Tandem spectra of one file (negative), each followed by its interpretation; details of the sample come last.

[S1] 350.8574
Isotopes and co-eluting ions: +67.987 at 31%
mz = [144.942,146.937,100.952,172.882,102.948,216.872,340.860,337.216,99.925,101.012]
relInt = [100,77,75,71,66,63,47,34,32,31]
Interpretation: Reads as inorganic or metal-containing ion. (p = 0.80). Retention time: 2.7 min. CE 40.

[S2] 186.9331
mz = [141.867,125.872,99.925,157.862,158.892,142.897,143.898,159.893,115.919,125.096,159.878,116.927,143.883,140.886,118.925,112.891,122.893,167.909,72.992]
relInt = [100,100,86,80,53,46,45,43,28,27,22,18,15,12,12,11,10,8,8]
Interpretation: Reads as inorganic or metal-containing ion. (p = 0.80) The spectrum may be mixed. Retention time: 3.2 min. CE 40.

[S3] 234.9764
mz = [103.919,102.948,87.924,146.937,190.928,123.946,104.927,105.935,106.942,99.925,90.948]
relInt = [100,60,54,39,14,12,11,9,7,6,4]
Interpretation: Reads as inorganic or metal-containing ion. (p = 0.80) The spectrum may be mixed. Retention time: 3.3 min. CE 40.

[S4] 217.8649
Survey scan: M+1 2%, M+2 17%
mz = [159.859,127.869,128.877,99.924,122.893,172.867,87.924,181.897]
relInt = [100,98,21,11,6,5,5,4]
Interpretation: Reads as inorganic or metal-containing ion. (p = 0.80). Retention time: 3.7 min. CE 40.

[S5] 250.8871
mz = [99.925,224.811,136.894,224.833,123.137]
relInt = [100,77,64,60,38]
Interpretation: Reads as inorganic or metal-containing ion. (p = 0.65) The spectrum may be mixed. Retention time: 3.8 min. CE 40.

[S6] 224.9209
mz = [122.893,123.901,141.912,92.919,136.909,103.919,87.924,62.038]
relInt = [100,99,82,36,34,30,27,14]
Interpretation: Reads as inorganic or metal-containing ion. (p = 0.80) The spectrum may be mixed. Retention time: 3.8 min. CE 40.

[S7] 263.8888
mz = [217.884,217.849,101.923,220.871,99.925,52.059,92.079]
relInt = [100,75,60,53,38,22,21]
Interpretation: Reads as inorganic or metal-containing ion. (p = 0.80) The spectrum may be mixed. Retention time: 3.9 min. CE 40.

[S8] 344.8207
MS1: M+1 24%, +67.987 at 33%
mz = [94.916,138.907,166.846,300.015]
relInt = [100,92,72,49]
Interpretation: Reads as inorganic or metal-containing ion. (p = 0.65). Retention time: 4.0 min. CE 40.

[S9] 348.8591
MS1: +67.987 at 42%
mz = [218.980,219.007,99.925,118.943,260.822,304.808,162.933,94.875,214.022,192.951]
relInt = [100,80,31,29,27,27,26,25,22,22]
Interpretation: Reads as inorganic or metal-containing ion. (p = 0.65). Retention time: 4.0 min. CE 40.

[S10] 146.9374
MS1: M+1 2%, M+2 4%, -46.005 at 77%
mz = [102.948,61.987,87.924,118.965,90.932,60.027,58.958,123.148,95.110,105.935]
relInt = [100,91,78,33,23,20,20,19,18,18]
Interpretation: Reads as inorganic or metal-containing ion. (p = 0.80). Retention time: 4.2 min. CE 40.

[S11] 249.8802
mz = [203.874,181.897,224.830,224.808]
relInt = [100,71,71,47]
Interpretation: Reads as inorganic or metal-containing ion. (p = 0.65) The spectrum may be mixed. Retention time: 4.5 min. CE 40.

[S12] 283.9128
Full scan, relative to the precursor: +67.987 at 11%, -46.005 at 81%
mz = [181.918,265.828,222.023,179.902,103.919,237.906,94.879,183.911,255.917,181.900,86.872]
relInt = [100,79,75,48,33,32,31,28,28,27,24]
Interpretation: Reads as inorganic or metal-containing ion. (p = 0.80). Retention time: 4.6 min. CE 40.

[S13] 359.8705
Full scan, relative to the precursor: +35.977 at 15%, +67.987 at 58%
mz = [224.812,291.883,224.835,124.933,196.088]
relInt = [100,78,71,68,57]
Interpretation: Reads as inorganic or metal-containing ion. (p = 0.65). Retention time: 4.6 min. CE 40.

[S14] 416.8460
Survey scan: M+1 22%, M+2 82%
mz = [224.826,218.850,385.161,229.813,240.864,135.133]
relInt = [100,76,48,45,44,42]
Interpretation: Reads as inorganic or metal-containing ion. (p = 0.65). Retention time: 4.6 min. CE 40.

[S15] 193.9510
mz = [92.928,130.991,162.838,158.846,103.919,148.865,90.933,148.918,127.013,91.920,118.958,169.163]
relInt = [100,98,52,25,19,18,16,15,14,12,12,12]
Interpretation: Reads as inorganic or metal-containing ion. (p = 0.80) The spectrum may be mixed. Retention time: 4.7 min. CE 40.

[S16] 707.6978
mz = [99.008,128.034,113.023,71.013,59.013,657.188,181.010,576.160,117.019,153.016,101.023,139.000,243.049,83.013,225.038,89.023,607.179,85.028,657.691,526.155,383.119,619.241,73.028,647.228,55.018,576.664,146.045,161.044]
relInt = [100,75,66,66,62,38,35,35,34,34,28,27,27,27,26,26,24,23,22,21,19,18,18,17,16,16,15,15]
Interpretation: No annotation. The spectrum may be mixed. Retention time: 4.9 min. CE 40.

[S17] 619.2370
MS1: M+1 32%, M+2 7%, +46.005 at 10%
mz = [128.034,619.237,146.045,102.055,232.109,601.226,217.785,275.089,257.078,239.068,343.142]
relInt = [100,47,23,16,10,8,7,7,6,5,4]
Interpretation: Ranked ion formulas (unconfirmed): C26H39N2O15-, score 0.09. Retention time: 4.9 min. CE 40.

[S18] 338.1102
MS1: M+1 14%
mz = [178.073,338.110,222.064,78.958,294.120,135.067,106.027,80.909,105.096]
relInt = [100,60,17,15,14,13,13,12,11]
ann = ["","C13H16N5O6- precursor","","","C12H16N5O4-","","","",""]
Interpretation: [M-H]- of C13H17N5O6; best candidate, uncertain: CC(Nc1nc2c(ncn2C2CC(O)C(CO)O2)c(=O)[nH]1)C(=O)O. (p = 0.63). Retention time: 5.1 min. CE 40.
Ranked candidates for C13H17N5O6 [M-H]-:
- CC(Nc1nc2c(ncn2C2CC(O)C(CO)O2)c(=O)[nH]1)C(=O)O (63%)
- none of these (37%)

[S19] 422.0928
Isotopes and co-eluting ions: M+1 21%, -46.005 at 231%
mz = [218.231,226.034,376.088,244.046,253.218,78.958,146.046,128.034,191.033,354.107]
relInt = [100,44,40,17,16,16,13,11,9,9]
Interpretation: Best ion formula, uncertain: C14H17N5NaO9-. This ion alone may not settle the call. Retention time: 5.1 min. CE 40.

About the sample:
Species: Edwardsiella tarda
MS platform: Agilent 6470A
Preparation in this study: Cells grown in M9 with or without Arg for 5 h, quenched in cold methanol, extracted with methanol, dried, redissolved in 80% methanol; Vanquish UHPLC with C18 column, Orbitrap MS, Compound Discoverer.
Medium: M9 minimal medium
Time: 5 h
Treatment: exogenous L-arginine
Strain: ATCC 15947
Material: Bacterial cells
Project: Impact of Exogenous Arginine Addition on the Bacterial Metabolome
